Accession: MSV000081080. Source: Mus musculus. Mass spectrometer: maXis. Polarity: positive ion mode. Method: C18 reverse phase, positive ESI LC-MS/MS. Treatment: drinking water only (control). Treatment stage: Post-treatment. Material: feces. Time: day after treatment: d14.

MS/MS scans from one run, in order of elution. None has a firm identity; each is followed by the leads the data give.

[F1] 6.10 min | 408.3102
(107.085,21%) C8H11+;(109.099,15%);(135.116,17%) C10H15+;(147.117,24%) C11H15+;(149.133,14%) C11H17+;(157.101,14%) C12H13+;(159.116,18%) C12H15+;(161.132,21%) C12H17+;(175.148,17%) C13H19+;(189.165,14%) C14H21+;(201.161,14%);(213.162,21%) C16H21+ (C8H21NO4 lost);(227.142,13%);(241.158,15%);(243.213,14%);(319.242,24%) C24H31+ (H11NO4 lost);(337.251,59%) C24H33O+ (H9NO3 lost);(338.254,16%);(355.261,100%) C24H35O2+ (2 H2O + NH3 lost);(356.265,27%);(357.278,48%);(373.273,25%) C24H37O3+ (H2O + NH3 lost)
ID: Tentatively 7alpha-hydroxy-3-oxo-5beta-cholan-24-oate, CC(CCC(=O)O)C1CCC2C3C(O)CC4CC(=O)CCC4(C)C3CCC12C or a related isomer (C24H38O4, [M+NH4]+). (p = 0.66).
Structure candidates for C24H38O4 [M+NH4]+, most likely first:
  7alpha-hydroxy-3-oxo-5beta-cholan-24-oate, CC(CCC(=O)O)C1CCC2C3C(O)CC4CC(=O)CCC4(C)C3CCC12C (40%)
  12alpha-hydroxy-3-oxo-5beta-cholan-24-oate, CC(CCC(=O)O)C1CCC2C3CCC4CC(=O)CCC4(C)C3CC(O)C12C (24%)
  3beta-Hydroxy-11-oxo-5beta-cholan-24-oic Acid, CC(CCC(=O)O)C1CCC2C3CCC4CC(O)CCC4(C)C3C(=O)CC12C (6%)
  CC(CCC(=O)O)C1CCC2C3CC(=O)C4CC(O)CCC4(C)C3CCC12C (5%)
  other (25%)

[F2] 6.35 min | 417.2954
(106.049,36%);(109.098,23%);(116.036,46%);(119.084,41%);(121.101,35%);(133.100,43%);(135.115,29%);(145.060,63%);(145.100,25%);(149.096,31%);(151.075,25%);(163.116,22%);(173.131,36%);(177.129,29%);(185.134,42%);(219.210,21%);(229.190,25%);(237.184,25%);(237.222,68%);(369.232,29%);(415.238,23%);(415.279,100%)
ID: Fragments with one fitting formula: 145.060 C5H9N2O3+, 121.101 C9H13+, 106.049 C3H8NO3+. Formula candidates: C21H41N2O6+ (63% of fragment height). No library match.

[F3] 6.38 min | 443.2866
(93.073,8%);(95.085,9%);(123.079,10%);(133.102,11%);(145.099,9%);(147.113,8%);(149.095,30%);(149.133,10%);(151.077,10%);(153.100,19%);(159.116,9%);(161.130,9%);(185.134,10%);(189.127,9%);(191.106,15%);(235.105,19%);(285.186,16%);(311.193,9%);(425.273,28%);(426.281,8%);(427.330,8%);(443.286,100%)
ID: Fragments with one fitting formula: 149.133 C11H17+. No formula scored well. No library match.

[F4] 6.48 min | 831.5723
(92.043,4%);(104.106,4%);(131.070,25%) C6H11O3+;(133.100,4%);(205.126,4%);(263.138,7%) C17H20NaO+;(291.219,5%);(306.205,5%);(351.250,12%) C19H36NaO4+;(425.268,13%);(426.274,8%);(427.207,5%);(427.280,100%) C25H40NaO4+;(428.283,26%);(429.282,10%);(430.286,6%);(432.302,4%);(503.329,5%);(505.291,5%);(517.281,4%) C29H41O8+;(620.402,4%);(782.278,4%)
ID: Best ion formula, uncertain: C50H80NaO8+. (p = 0.89)

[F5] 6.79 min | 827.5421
(405.298,2%);(421.234,2%);(425.265,100%);(426.268,24%);(427.280,57%) C25H40NaO4+;(428.284,9%);(443.275,3%)
ID: Best ion formula, uncertain: C50H76NaO8+. Another ion of the same compound would help confirm this. (p = 0.67)

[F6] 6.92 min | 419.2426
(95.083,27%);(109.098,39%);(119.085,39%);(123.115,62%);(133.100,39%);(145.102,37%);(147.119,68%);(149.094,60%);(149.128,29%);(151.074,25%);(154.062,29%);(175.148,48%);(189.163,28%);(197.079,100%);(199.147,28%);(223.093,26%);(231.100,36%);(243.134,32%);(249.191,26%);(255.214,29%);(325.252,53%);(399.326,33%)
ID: Best ion formula, uncertain: C24H35O6+.

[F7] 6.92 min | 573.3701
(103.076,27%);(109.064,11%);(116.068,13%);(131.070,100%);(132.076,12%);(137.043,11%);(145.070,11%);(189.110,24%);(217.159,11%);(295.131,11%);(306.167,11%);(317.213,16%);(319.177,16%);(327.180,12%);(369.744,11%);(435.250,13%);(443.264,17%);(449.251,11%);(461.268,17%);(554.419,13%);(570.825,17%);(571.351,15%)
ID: Fragments with one fitting formula: 103.076 C5H11O2+. No formula scored well. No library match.

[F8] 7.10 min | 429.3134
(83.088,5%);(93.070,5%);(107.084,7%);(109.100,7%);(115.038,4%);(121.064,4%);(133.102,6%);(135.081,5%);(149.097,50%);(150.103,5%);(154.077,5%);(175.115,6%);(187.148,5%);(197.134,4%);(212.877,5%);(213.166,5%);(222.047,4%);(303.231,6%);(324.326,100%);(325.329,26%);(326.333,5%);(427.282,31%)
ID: Fragments with one fitting formula: 149.097 C10H13O+, 135.081 C9H11O+. No formula scored well. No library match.

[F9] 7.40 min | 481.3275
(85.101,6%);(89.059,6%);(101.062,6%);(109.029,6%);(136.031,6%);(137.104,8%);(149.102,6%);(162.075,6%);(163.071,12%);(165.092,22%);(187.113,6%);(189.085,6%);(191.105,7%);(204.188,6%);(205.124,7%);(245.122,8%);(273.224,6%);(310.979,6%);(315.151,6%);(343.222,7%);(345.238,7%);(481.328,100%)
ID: Fragments with one fitting formula: 109.029 C6H5O2+, 89.059 C4H9O2+, 85.101 C6H13+. Commonly read as 89.059 (polyethylene glycol unit), though other structures fit. No formula scored well. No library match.

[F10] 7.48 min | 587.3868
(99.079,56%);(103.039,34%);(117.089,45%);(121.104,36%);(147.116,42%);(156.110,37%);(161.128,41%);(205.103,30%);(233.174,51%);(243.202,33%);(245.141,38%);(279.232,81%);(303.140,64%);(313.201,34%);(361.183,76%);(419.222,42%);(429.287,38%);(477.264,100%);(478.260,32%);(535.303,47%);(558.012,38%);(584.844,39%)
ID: Fragments with one fitting formula: 147.116 C11H15+, 103.039 C4H7O3+. No formula scored well. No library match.

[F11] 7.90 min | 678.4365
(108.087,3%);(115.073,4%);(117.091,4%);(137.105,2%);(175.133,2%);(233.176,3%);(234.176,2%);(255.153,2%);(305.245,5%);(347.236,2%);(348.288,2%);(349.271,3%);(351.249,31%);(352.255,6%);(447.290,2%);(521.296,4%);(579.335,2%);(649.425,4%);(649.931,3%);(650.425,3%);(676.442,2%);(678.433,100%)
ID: No formula scored well. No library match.

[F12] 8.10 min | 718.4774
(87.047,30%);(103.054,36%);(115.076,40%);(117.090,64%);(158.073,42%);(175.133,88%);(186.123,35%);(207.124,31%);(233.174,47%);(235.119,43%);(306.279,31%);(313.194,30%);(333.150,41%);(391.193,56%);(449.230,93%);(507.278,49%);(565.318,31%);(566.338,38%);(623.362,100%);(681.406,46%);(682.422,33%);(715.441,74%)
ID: Fragments with one fitting formula: 115.076 C6H11O2+, 103.054 C8H7+. No formula scored well. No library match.

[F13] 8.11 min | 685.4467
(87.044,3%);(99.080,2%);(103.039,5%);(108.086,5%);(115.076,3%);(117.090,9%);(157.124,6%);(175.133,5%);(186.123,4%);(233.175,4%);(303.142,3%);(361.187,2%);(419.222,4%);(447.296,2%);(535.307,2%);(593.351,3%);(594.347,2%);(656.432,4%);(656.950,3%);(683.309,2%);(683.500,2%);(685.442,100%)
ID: Fragments with one fitting formula: 115.076 C6H11O2+, 103.039 C4H7O3+, 87.044 C4H7O2+. No formula scored well. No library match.

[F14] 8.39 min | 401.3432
(91.062,7%);(133.067,7%);(136.050,7%);(137.061,100%) C8H9O2+;(138.063,10%);(151.075,9%) C9H11O2+;(153.134,6%);(163.078,23%);(172.134,11%);(177.089,39%);(178.096,9%);(187.149,6%);(191.107,20%) C12H15O2+;(203.067,14%);(205.122,8%) C13H17O2+ (C14H28 lost);(221.082,7%);(239.125,6%);(277.143,6%);(299.089,6%);(367.153,8%);(385.170,7%);(385.198,12%)
ID: Best ion formula, uncertain: C27H45O2+. A better scan would help confirm this. (p = 0.77).
Structure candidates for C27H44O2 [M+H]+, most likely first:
  CC(=CCCC1(C)CCc2cc(O)cc(C)c2O1)CCCC(C)CCCC(C)C (25%)
  other (75%)

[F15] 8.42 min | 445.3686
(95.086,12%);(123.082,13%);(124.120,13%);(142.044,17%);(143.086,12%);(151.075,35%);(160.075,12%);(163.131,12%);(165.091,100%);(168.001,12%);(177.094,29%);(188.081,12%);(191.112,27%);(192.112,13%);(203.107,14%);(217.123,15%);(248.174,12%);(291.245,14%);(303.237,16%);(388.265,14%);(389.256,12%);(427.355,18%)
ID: Best ion formula, uncertain: C29H49O3+. Some main peaks are unassigned, so the spectrum may be mixed.

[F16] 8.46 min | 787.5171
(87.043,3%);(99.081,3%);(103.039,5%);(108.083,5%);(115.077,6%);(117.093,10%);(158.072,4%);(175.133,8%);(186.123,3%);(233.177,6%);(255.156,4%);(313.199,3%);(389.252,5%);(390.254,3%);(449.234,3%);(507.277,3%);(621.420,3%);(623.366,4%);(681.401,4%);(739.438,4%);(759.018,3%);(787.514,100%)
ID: Fragments with one fitting formula: 103.039 C4H7O3+, 99.081 C6H11O+. No formula scored well. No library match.

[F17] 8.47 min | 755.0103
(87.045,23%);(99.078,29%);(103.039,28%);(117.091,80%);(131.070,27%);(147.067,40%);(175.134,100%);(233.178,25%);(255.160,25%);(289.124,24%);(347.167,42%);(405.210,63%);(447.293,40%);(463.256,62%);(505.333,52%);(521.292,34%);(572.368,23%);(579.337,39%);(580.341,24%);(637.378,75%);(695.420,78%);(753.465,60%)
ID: Fragments with one fitting formula: 103.039 C4H7O3+, 87.045 C4H7O2+. No formula scored well. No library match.

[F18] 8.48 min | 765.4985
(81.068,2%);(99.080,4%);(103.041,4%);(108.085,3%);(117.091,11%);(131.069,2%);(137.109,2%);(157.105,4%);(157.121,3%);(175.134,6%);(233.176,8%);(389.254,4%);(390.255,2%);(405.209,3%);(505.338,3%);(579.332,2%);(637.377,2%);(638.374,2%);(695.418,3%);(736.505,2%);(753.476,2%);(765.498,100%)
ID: No formula scored well. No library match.

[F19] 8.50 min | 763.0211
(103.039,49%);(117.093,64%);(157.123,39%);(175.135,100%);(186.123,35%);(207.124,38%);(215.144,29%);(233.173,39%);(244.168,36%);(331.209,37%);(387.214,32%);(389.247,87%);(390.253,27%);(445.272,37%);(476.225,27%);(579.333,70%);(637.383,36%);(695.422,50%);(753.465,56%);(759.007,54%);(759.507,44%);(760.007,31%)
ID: Fragments with one fitting formula: 157.123 C9H17O2+, 103.039 C4H7O3+. No formula scored well. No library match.

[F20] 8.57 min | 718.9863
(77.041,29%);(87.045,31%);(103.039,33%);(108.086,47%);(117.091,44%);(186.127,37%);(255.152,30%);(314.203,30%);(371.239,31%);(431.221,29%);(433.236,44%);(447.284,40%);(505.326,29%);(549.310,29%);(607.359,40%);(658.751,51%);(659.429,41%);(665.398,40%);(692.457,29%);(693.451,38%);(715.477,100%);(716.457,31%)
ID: Fragments with one fitting formula: 103.039 C4H7O3+, 87.045 C4H7O2+. No formula scored well. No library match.

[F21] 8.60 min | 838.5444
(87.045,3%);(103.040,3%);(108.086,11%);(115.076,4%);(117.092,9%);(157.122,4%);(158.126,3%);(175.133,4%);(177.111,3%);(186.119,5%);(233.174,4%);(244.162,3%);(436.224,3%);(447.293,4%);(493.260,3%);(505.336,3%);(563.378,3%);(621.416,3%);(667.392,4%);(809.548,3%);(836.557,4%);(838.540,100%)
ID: Fragments with one fitting formula: 117.092 C6H13O2+, 87.045 C4H7O2+. No formula scored well. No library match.

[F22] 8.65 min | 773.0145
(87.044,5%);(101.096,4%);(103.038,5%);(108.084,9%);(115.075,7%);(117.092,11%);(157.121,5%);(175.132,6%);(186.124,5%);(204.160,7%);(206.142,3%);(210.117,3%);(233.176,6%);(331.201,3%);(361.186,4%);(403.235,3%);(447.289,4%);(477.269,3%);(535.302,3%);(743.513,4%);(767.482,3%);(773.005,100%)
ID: Fragments with one fitting formula: 117.092 C6H13O2+, 87.044 C4H7O2+. No formula scored well. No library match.
